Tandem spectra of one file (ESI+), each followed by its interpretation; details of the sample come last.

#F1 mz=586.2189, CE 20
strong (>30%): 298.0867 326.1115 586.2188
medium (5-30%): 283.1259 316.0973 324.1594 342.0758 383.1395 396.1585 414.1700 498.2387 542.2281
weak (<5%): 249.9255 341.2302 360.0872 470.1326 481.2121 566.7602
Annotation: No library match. Candidate ion formulas, none certain: C32H32N3O8+ (score 0.29, explains 83%). Mass differences fit CO2 to 542.2281, C8H13NO5 to 383.1395.

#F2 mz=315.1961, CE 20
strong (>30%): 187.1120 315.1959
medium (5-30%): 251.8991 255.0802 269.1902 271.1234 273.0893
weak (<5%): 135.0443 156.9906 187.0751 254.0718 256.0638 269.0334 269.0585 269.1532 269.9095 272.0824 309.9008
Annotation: [M+H]+ of C20H26O3; probably CC(C)c1ccc2c(c1)C(=O)CC1C(C)(C(=O)O)CCCC21C or a near isomer. Likely class: Prenol lipids. Confidence 0.74.
Chance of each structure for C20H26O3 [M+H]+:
CC(C)c1ccc2c(c1)C(=O)CC1C(C)(C(=O)O)CCCC21C, p=43%
CC(C)c1ccc2c(c1)C(=O)CC1C(C)(OC=O)CCCC21C, p=5%
other, p=52%
Fragment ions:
135.0443 = C8H7O2+
187.0751 = C12H11O2+
187.1120 = C13H15O+
269.1532 = C18H21O2+
269.1902 = C19H25O+
315.1959 = precursor

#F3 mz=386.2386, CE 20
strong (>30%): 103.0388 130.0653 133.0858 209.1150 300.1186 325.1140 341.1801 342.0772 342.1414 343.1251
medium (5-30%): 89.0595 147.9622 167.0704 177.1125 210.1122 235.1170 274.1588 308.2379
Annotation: Composition C16H36NO9+; not identified further. This scan alone may not settle the call.

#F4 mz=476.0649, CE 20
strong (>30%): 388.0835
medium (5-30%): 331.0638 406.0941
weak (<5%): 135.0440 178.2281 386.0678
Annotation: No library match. Formula: undetermined.

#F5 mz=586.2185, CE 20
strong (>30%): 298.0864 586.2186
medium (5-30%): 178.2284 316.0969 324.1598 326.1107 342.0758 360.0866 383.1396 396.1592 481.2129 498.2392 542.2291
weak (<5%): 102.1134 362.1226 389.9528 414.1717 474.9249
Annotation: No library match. Candidate ion formulas, none certain: C32H32N3O8+ (score 0.09, explains 76%). Mass differences fit CO2 to 542.2291, C8H13NO5 to 383.1396.

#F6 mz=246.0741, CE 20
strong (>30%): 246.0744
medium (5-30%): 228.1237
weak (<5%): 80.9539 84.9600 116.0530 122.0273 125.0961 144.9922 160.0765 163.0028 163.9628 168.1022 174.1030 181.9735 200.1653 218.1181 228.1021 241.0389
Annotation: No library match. Formula: undetermined.

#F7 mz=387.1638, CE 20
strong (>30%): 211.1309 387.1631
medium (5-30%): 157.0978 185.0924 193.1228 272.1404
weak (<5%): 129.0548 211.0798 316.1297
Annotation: C16H28NaO9+; most likely C16H28O9 as [M+Na]+. No structure assigned. Confidence 0.86.
Fragment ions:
193.1228 = C12H17O2+
211.1309 = C10H20NaO3+
387.1631 = precursor

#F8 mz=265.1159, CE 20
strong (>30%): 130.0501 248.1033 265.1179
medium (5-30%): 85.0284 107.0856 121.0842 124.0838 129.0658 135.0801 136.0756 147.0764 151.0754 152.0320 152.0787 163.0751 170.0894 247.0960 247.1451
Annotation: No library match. Formula: undetermined. Fragments with one fitting formula: 147.0764 C5H11N2O3+, 136.0756 C8H10NO+, 130.0501 C5H8NO3+, 129.0658 C5H9N2O2+, 107.0856 C8H11+, 85.0284 C4H5O2+. Possible markers: 136.0756 (tyrosine immonium).

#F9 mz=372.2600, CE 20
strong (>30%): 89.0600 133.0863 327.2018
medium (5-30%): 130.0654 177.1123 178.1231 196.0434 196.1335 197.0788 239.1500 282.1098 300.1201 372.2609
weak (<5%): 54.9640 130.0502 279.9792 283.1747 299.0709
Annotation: Ion formula probably C16H38NO8+. Likely class: Organooxygen compounds. Confidence 0.72.
Chance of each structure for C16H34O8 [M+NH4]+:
CCOCCOCCOCCOCCOCCOCCOCCO, p=48%
other, p=52%
Fragment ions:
89.0600 = C4H9O2+
133.0863 = C6H13O3+
177.1123 = C8H17O4+
178.1231 = C11H16NO+
196.1335 = C11H18NO2+
239.1500 = C10H23O6+
283.1747 = C12H27O7+
327.2018 = C14H31O8+
372.2609 = precursor

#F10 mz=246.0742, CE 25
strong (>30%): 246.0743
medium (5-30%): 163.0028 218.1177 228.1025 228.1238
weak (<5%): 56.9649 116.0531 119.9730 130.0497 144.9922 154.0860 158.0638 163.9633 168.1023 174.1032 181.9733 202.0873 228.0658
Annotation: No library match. Formula: undetermined. Fragments with one fitting formula: 130.0497 C5H8NO3+.

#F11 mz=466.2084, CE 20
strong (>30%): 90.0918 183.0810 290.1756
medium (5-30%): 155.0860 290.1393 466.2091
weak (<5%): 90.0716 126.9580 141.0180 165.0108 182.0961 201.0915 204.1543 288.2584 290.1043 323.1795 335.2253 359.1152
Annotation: C23H32NO9+; most likely C23H31NO9 as [M+H]+. No structure assigned. Likely class: Organooxygen compounds. Confidence 0.85.
Fragment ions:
90.0918 = C4H12NO+
155.0860 = C12H11+
183.0810 = C13H11O+
290.1393 = C16H20NO4+
290.1756 = C17H24NO3+
466.2091 = precursor

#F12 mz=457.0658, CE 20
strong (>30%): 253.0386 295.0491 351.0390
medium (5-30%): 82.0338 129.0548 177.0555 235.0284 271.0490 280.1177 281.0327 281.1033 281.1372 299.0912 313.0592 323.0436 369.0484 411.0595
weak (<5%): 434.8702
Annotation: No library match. Formula: undetermined. Mass differences fit CH2O2 to 411.0595. Fragments with one fitting formula: 129.0548 C6H9O3+.

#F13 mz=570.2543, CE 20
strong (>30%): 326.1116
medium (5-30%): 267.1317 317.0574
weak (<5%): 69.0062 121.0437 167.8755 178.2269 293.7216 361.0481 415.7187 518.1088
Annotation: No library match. Formula: undetermined.

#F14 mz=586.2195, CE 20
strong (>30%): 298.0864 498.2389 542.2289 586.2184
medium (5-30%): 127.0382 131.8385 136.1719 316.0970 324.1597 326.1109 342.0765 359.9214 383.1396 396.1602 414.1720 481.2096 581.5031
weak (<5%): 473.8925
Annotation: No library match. Candidate ion formulas, none certain: C32H32N3O8+ (score 0.16, explains 76%). Mass differences fit CO2 to 542.2289, C8H13NO5 to 383.1396.

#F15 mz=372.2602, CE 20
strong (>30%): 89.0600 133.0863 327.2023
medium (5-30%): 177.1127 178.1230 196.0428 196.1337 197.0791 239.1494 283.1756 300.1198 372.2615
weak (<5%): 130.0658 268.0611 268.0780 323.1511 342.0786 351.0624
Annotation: Ion formula probably C16H38NO8+. Likely class: Organooxygen compounds. Confidence 0.72.
Chance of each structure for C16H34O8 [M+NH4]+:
CCOCCOCCOCCOCCOCCOCCOCCO, p=48%
other, p=52%
Fragment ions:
89.0600 = C4H9O2+
133.0863 = C6H13O3+
177.1127 = C8H17O4+
178.1230 = C11H16NO+
196.1337 = C11H18NO2+
239.1494 = C10H23O6+
283.1756 = C12H27O7+
327.2023 = C14H31O8+
372.2615 = precursor

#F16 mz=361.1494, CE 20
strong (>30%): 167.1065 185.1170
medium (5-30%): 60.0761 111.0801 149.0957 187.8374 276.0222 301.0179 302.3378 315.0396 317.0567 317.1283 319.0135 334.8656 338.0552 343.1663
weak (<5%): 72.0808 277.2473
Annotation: C16H25O9+; most likely C16H24O9 as [M+H]+. No structure assigned. Confidence 0.71.
Fragment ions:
111.0801 = C7H11O+
149.0957 = C10H13O+
167.1065 = C10H15O2+
185.1170 = C10H17O3+

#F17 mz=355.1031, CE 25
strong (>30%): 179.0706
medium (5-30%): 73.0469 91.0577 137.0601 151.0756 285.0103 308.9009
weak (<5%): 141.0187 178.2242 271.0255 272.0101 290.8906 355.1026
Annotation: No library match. Candidate ion formulas, none certain: C16H19O9+ (score 0.52, explains 39%). The first would be C16H18O9 as [M+H]+. If C16H19O9+: fragments: 179.0706 C10H11O3+, 151.0756 C9H11O2+, 137.0601 C8H9O2+. Mass differences fit C6H8O6 to 179.0706.

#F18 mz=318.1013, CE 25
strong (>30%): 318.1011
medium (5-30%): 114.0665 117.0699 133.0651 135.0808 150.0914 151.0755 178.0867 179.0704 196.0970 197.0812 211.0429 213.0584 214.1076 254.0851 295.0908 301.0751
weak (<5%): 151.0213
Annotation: C13H20NO6S+; most likely C13H19NO6S as [M+H]+. No structure assigned. Likely class: Carboxylic acids and derivatives. Confidence 0.85.
Fragment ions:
117.0699 = C9H9+
133.0651 = C9H9O+
135.0808 = C9H11O+
150.0914 = C9H12NO+
151.0213 = C8H7OS+
151.0755 = C9H11O2+
178.0867 = C10H12NO2+
179.0704 = C10H11O3+
196.0970 = C10H14NO3+
197.0812 = C10H13O4+
211.0429 = C10H11O3S+
213.0584 = C10H13O3S+
214.1076 = C10H16NO4+
254.0851 = C12H16NO3S+
301.0751 = C13H17O6S+
318.1011 = precursor

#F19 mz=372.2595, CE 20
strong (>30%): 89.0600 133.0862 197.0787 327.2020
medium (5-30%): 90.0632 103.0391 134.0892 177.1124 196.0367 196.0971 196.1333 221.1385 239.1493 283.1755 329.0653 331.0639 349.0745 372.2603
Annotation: C16H38NO8+; most likely C16H34O8 as [M+NH4]+. No structure assigned. Likely class: Organooxygen compounds. Confidence 0.82.
Chance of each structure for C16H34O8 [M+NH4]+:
CCOCCOCCOCCOCCOCCOCCOCCO, p=30%
CCC(O)COCCOCCOCCOCCOCCOCCO, p=5%
other, p=65%
Fragment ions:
89.0600 = C4H9O2+
103.0391 = C4H7O3+
133.0862 = C6H13O3+
177.1124 = C8H17O4+
196.0971 = C10H14NO3+
196.1333 = C11H18NO2+
239.1493 = C10H23O6+
283.1755 = C12H27O7+
327.2020 = C14H31O8+
372.2603 = precursor

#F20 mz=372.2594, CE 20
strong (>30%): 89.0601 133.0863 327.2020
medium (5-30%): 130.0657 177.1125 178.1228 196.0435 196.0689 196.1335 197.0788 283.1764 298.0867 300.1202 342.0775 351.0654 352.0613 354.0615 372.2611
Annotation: C16H38NO8+; most likely C16H34O8 as [M+NH4]+. No structure assigned. Likely class: Organooxygen compounds. This scan alone may not settle the call. Confidence 0.81.
Chance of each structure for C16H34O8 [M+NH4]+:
CCOCCOCCOCCOCCOCCOCCOCCO, p=30%
CCC(O)COCCOCCOCCOCCOCCOCCO, p=4%
other, p=66%
Fragment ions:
89.0601 = C4H9O2+
133.0863 = C6H13O3+
177.1125 = C8H17O4+
178.1228 = C11H16NO+
196.1335 = C11H18NO2+
283.1764 = C12H27O7+
327.2020 = C14H31O8+
372.2611 = precursor

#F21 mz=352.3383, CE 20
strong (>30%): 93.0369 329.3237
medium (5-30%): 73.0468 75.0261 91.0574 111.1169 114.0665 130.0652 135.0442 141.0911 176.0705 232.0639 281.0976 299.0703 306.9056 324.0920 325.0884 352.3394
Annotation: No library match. Formula: undetermined. Fragments with one fitting formula: 141.0911 C8H13O2+, 130.0652 C9H8N+, 114.0665 C4H8N3O+, 111.1169 C8H15+.

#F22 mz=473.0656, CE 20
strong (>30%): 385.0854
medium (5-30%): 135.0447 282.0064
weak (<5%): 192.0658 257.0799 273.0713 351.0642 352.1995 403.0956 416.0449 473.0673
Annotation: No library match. Candidate ion formulas, none certain: C21H17N2O9S+ (score 0.35, explains 61%).

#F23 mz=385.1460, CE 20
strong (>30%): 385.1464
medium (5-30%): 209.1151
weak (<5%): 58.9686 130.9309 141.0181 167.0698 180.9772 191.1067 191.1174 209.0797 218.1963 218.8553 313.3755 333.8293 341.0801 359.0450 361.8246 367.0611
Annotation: C16H26NaO9+; most likely C16H26O9 as [M+Na]+. No structure assigned. This scan alone may not settle the call. Confidence 0.83.
Fragment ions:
141.0181 = C6H5O4+
167.0698 = C9H11O3+
191.1067 = C12H15O2+
209.0797 = C9H14NaO4+
209.1151 = C10H18NaO3+
385.1464 = precursor

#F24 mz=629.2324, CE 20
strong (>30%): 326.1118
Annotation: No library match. Candidate ion formulas, none certain: C29H38N2NaO12+ (score 0.17, explains 53%).

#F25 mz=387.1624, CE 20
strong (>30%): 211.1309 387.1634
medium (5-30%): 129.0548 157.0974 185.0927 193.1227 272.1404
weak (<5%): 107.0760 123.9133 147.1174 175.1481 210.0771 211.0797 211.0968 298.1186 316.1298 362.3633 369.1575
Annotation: C16H28NaO9+; most likely C16H28O9 as [M+Na]+. No structure assigned. Confidence 0.85.
Fragment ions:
129.0548 = C6H9O3+
193.1227 = C12H17O2+
211.1309 = C10H20NaO3+
387.1634 = precursor

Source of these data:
Species named by the depositors: Homo sapiens
Dataset: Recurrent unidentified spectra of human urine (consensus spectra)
